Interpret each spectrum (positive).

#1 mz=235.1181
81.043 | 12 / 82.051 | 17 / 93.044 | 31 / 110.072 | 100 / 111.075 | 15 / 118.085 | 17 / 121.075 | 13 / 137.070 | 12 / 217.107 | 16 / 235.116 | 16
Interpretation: [M+H]+ of C11H14N4O2, probably Cyclo(his-pro), O=C1C(Cc2cnc[nH]2)N=C(O)C2CCCN12. (p = 0.78). Eluted at 0.3 min.
Ranked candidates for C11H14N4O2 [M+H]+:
  78% Cyclo(his-pro), O=C1C(Cc2cnc[nH]2)N=C(O)C2CCCN12
  22% other
Peaks:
  81.043: C4H5N2+
  93.044: C5H5N2+
  110.072: C5H8N3+ histidine immonium
  121.075: C7H9N2+
  137.070: C7H9N2O+ (C4H6N2O lost)
  217.107: C11H13N4O+ (H2O lost)
  235.116: C11H15N4O2+ (precursor)

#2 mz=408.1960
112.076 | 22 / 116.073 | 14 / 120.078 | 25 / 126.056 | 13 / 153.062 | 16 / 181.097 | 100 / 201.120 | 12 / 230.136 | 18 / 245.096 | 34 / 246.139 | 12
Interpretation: By mass alone: 126.056 C6H8NO2+. Eluted at 0.9 min.

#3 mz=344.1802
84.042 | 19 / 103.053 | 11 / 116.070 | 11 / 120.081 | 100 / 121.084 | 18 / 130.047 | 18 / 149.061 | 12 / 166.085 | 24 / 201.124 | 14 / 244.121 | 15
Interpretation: Tentative composition C15H26N3O6+. This spectrum alone may not be enough to confirm it. (p = 0.58). Eluted at 0.9 min.
Ranked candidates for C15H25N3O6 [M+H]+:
  21% Asp-Ile-Pro, CCC(C)C(NC(=O)C(N)CC(=O)O)C(=O)N1CCCC1C(=O)O
  79% other
Peaks:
  103.053: C8H7+
  116.070: C5H10NO2+
  120.081: C8H10N+
  166.085: C9H12NO2+
  201.124: C9H17N2O3+

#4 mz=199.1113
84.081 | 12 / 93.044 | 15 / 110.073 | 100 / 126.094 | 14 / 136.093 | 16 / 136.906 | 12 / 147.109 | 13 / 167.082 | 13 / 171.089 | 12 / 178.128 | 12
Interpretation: No annotation. Eluted at 1.4 min.

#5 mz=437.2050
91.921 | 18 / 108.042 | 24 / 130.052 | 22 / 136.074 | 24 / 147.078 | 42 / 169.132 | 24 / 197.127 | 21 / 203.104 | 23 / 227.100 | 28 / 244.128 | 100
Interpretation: Not annotated. Eluted at 1.5 min.

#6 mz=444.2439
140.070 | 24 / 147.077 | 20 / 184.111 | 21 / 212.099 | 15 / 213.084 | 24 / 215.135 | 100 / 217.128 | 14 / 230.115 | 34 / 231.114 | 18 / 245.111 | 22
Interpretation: Unassigned. Eluted at 2.3 min.

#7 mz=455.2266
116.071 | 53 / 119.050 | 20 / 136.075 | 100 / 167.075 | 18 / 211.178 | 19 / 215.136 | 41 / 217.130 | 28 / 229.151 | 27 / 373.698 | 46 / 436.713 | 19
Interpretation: By mass alone: 116.071 C5H10NO2+. Eluted at 4.2 min.

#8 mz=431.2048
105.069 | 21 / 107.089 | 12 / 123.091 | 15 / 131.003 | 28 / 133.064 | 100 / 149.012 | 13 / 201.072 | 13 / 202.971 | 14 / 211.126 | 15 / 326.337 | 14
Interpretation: By mass alone: 123.091 C7H11N2+, 105.069 C8H9+. Eluted at 5.9 min.

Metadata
Organism listed for the study: Homo sapiens
MS platform: maXis
Preparation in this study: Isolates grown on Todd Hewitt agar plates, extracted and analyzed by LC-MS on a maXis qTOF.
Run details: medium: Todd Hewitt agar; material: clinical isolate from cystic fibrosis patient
Study: CF Strains Todd Hewitt Agar
